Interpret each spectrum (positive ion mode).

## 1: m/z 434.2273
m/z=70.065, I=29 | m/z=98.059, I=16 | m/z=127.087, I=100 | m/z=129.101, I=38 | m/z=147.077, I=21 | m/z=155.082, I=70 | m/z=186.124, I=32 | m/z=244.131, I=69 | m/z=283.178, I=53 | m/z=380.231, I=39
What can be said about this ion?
Small ions: 155.082 C7H11N2O2+, 127.087 C6H11N2O+, 70.065 C4H8N+. It comes off at 113 s.

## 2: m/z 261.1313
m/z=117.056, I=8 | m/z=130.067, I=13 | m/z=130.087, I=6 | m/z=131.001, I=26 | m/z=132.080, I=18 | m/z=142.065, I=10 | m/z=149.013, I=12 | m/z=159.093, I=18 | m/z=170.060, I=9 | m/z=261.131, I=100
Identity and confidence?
Small ions: 132.080 C9H10N+, 130.087 C6H12NO2+. It comes off at 116 s.

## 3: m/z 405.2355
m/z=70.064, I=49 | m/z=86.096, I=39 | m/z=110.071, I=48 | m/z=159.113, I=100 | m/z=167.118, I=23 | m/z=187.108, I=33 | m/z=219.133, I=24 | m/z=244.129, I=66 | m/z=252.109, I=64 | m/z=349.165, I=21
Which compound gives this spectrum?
[M+H]+ of C17H32N4O7; a weak lead is CC(C)CC(NC(=O)C(NC(=O)C(N)CO)C(C)C)C(=O)NC(CO)C(=O)O or something close to it. Class: Polypeptides. A better scan would help confirm this. Estimated probability 0.52. It comes off at 116 s.
Possible structures for C17H32N4O7 [M+H]+ (probability): CC(C)CC(NC(=O)C(NC(=O)C(N)CO)C(C)C)C(=O)NC(CO)C(=O)O: 0.36; CCC(C)C(NC(=O)C(NC(=O)C(N)CO)C(C)C)C(=O)NC(CO)C(=O)O (in silico): 0.04; other: 0.60
Peak formulas, by exact mass: 252.109 C9H18NO7+; 244.129 C10H18N3O4+; 187.108 C8H15N2O3+; 167.118 C9H15N2O+; 159.113 C7H15N2O2+; 110.071 C5H8N3+; 86.096 C5H12N+

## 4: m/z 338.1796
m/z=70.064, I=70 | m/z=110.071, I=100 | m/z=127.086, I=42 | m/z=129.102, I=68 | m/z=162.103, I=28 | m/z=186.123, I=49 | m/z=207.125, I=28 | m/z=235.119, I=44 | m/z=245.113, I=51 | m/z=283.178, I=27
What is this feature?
Small ions: 110.071 C5H8N3+, 70.064 C4H8N+. It comes off at 125 s.

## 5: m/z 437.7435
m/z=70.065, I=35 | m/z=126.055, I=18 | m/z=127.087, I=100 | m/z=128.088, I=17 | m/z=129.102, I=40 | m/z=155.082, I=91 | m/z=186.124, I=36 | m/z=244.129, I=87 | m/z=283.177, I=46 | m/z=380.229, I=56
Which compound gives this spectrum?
Small ions: 155.082 C7H11N2O2+, 129.102 C6H13N2O+, 127.087 C6H11N2O+, 70.065 C4H8N+. It comes off at 127 s.

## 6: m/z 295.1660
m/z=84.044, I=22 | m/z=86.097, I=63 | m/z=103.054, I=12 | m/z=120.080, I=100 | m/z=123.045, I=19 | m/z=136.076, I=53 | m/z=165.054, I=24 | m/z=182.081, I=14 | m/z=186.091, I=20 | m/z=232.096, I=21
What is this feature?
[M+H]+ of C15H22N2O4; a weak lead is H-Leu-Tyr-OH, CC(C)CC(N)C(=O)NC(Cc1ccc(O)cc1)C(=O)O or something close to it. Class: Carboxylic acids and derivatives. Estimated probability 0.54. It comes off at 127 s.
Possible structures for C15H22N2O4 [M+H]+ (probability): H-Leu-Tyr-OH, CC(C)CC(N)C(=O)NC(Cc1ccc(O)cc1)C(=O)O: 0.54; Ile-Tyr, CCC(C)C(N)C(=O)NC(Cc1ccc(O)cc1)C(=O)O: 0.09; other: 0.37
Peak formulas, by exact mass: 232.096 C13H14NO3+ loss of C2H9NO; 186.091 C12H12NO+; 182.081 C9H12NO3+; 165.054 C9H9O3+; 136.076 C8H10NO+; 120.080 C8H10N+; 103.054 C8H7+; 86.097 C5H12N+; 84.044 C4H6NO+

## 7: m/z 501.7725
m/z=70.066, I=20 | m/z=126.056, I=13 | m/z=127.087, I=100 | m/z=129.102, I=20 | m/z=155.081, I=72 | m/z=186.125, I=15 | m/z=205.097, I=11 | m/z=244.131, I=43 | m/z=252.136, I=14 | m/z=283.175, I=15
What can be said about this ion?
Small ions: 126.056 C6H8NO2+, 70.066 C4H8N+. It comes off at 129 s.

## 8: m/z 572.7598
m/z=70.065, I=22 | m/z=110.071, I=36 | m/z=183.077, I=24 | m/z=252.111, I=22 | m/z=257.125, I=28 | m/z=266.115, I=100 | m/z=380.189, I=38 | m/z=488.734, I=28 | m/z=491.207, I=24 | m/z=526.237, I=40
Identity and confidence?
Small ions: 70.065 C4H8N+. It comes off at 131 s.

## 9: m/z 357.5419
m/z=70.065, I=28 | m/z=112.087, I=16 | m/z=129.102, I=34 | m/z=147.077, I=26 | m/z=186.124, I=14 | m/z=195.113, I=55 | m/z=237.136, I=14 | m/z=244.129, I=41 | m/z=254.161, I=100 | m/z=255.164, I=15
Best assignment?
Small ions: 147.077 C5H11N2O3+, 112.087 C5H10N3+, 70.065 C4H8N+. It comes off at 133 s.

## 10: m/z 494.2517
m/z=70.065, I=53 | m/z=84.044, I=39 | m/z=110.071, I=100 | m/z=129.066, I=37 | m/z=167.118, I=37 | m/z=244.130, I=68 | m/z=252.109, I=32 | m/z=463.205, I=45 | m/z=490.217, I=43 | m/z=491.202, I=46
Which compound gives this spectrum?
Small ions: 129.066 C5H9N2O2+, 110.071 C5H8N3+, 84.044 C4H6NO+, 70.065 C4H8N+. It comes off at 135 s.

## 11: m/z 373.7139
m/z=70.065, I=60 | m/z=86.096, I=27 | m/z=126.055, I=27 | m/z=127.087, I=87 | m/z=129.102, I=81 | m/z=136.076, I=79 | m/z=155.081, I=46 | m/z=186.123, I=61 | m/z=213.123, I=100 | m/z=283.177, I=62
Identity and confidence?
Small ions: 127.087 C6H11N2O+, 86.096 C5H12N+, 70.065 C4H8N+. It comes off at 135 s.

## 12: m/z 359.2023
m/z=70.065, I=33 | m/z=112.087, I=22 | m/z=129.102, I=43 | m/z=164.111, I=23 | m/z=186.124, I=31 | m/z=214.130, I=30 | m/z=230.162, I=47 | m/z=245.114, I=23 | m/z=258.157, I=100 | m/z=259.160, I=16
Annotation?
Small ions: 112.087 C5H10N3+, 70.065 C4H8N+. It comes off at 137 s.

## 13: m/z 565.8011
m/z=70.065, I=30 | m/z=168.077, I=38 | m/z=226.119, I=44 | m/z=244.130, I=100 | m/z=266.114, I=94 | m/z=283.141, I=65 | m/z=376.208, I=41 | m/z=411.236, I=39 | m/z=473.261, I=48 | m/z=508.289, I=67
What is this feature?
Small ions: 168.077 C7H10N3O2+, 70.065 C4H8N+. It comes off at 138 s.

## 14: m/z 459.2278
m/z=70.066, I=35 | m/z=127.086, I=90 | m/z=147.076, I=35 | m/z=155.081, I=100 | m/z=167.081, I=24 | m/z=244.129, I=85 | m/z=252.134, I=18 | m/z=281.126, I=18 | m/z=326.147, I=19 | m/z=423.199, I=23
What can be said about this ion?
Small ions: 147.076 C5H11N2O3+, 70.066 C4H8N+. It comes off at 139 s.

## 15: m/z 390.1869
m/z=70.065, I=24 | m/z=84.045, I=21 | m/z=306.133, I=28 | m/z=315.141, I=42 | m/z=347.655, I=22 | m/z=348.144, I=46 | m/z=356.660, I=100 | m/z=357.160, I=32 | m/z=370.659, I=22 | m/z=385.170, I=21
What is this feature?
Small ions: 84.045 C4H6NO+, 70.065 C4H8N+. It comes off at 139 s.

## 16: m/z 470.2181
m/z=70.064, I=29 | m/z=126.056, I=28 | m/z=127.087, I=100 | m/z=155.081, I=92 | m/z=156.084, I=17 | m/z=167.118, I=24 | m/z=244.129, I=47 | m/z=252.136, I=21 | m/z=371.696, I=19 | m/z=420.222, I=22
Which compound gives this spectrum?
Small ions: 167.118 C9H15N2O+, 127.087 C6H11N2O+. It comes off at 140 s.

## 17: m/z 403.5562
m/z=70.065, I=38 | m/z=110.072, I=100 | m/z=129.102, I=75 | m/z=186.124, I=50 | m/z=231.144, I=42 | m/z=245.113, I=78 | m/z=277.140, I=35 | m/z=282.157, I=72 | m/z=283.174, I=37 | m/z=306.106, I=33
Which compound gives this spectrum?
Small ions: 70.065 C4H8N+. It comes off at 141 s.

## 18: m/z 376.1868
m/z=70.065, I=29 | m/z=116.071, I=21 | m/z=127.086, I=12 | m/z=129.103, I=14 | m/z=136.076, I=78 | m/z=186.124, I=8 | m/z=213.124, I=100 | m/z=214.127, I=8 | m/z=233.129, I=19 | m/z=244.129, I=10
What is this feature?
Likely Tyr-Pro-Pro, NC(Cc1ccc(O)cc1)C(=O)N1CCCC1C(=O)N1CCCC1C(=O)O or a close isomer (C19H25N3O5, [M+H]+). Class: Polypeptides. Estimated probability 0.77. It comes off at 141 s.
Possible structures for C19H25N3O5 [M+H]+ (probability): Tyr-Pro-Pro, NC(Cc1ccc(O)cc1)C(=O)N1CCCC1C(=O)N1CCCC1C(=O)O: 0.77; other: 0.23
Peak formulas, by exact mass: 244.129 C10H18N3O4+; 233.129 C13H17N2O2+; 213.124 C10H17N2O3+; 186.124 C8H16N3O2+; 136.076 C8H10NO+; 129.103 C6H13N2O+; 127.086 C6H11N2O+; 116.071 C5H10NO2+; 70.065 C4H8N+

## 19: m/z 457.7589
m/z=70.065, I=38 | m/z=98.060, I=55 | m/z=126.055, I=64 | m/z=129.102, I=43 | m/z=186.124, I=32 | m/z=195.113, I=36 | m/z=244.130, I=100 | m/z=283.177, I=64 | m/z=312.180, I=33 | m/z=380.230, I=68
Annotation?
Small ions: 129.102 C6H13N2O+, 126.055 C6H8NO2+, 98.060 C5H8NO+, 70.065 C4H8N+. It comes off at 141 s.

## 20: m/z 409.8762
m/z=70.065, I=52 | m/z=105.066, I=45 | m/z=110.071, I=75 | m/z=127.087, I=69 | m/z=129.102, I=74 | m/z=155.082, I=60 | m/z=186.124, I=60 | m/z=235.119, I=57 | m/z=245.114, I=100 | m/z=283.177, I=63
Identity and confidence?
Small ions: 155.082 C7H11N2O2+, 129.102 C6H13N2O+, 110.071 C5H8N3+, 105.066 C3H9N2O2+, 70.065 C4H8N+. It comes off at 142 s.

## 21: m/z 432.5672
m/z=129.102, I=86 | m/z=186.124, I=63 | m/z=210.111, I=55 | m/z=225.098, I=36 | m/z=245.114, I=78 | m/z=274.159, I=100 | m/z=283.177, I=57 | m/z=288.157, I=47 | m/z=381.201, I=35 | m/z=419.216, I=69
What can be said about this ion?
Unknown. It comes off at 142 s.

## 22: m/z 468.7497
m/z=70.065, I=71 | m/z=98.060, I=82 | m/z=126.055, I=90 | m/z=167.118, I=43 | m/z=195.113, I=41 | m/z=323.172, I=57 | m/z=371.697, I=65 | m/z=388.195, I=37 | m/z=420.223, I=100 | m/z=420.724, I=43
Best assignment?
Small ions: 167.118 C9H15N2O+, 126.055 C6H8NO2+, 70.065 C4H8N+. It comes off at 142 s.

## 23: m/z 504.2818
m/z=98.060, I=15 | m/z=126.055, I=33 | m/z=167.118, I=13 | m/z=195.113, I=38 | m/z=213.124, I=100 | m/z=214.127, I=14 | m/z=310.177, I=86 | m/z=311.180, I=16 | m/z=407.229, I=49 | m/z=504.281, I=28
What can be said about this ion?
Likely O=C(O)C1CCCN1C(=O)C1CCCN1C(=O)C1CCCN1C(=O)C1CCCN1C(=O)C1CCCN1 or a close isomer (C25H37N5O6, [M+H]+). Estimated probability 0.77. It comes off at 142 s.
Possible structures for C25H37N5O6 [M+H]+ (probability): O=C(O)C1CCCN1C(=O)C1CCCN1C(=O)C1CCCN1C(=O)C1CCCN1C(=O)C1CCCN1: 0.77; other: 0.23
Peak formulas, by exact mass: 504.281 C25H38N5O6+ precursor; 407.229 C20H31N4O5+ loss of C5H7NO; 310.177 C15H24N3O4+; 213.124 C10H17N2O3+; 195.113 C10H15N2O2+; 167.118 C9H15N2O+; 126.055 C6H8NO2+; 98.060 C5H8NO+

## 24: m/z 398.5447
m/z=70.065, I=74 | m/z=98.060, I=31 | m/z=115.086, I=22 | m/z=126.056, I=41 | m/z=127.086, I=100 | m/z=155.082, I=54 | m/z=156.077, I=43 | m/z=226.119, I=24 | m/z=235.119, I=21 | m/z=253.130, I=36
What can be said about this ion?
Small ions: 155.082 C7H11N2O2+, 126.056 C6H8NO2+, 115.086 C5H11N2O+, 98.060 C5H8NO+, 70.065 C4H8N+. It comes off at 143 s.

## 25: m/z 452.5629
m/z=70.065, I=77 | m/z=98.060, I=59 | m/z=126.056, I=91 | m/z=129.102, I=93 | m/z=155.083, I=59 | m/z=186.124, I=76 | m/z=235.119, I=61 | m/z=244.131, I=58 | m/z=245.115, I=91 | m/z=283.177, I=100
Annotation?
Small ions: 126.056 C6H8NO2+, 70.065 C4H8N+. It comes off at 145 s.

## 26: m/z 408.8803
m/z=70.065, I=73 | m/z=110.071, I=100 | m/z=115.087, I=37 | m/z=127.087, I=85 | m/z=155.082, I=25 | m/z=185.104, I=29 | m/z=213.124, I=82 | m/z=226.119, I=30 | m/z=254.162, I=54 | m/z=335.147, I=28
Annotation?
Small ions: 155.082 C7H11N2O2+, 127.087 C6H11N2O+, 115.087 C5H11N2O+, 110.071 C5H8N3+, 70.065 C4H8N+. It comes off at 146 s.

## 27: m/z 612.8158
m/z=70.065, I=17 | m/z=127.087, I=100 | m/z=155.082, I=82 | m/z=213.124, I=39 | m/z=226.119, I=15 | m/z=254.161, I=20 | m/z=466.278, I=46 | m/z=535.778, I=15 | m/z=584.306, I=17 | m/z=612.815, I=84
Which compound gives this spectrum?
Small ions: 155.082 C7H11N2O2+, 127.087 C6H11N2O+, 70.065 C4H8N+. It comes off at 146 s.

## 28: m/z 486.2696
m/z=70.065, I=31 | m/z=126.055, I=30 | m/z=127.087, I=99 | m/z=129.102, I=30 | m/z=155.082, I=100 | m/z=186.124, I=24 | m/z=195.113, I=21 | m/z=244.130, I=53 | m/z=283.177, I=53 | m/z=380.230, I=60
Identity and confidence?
Small ions: 155.082 C7H11N2O2+, 129.102 C6H13N2O+, 127.087 C6H11N2O+, 126.055 C6H8NO2+, 70.065 C4H8N+. It comes off at 149 s.

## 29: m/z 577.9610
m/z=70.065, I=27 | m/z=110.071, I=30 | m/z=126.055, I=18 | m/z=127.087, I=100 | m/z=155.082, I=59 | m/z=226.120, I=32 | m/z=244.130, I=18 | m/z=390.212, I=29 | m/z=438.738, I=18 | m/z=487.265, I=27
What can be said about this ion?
Small ions: 155.082 C7H11N2O2+, 127.087 C6H11N2O+, 126.055 C6H8NO2+, 70.065 C4H8N+. It comes off at 149 s.

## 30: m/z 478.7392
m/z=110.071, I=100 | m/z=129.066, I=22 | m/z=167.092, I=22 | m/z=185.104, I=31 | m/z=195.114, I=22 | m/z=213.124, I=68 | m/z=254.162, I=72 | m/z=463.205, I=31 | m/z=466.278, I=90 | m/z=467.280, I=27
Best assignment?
Small ions: 110.071 C5H8N3+. It comes off at 150 s.

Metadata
Sample origin: Homo sapiens
Acquired on: maXis
Extract: methanol
Time: time point 2
Treatment: after tooth brushing
Material: saliva
Dataset: SEED - Saliva Metabolomics
Keywords: SEED, Saliva
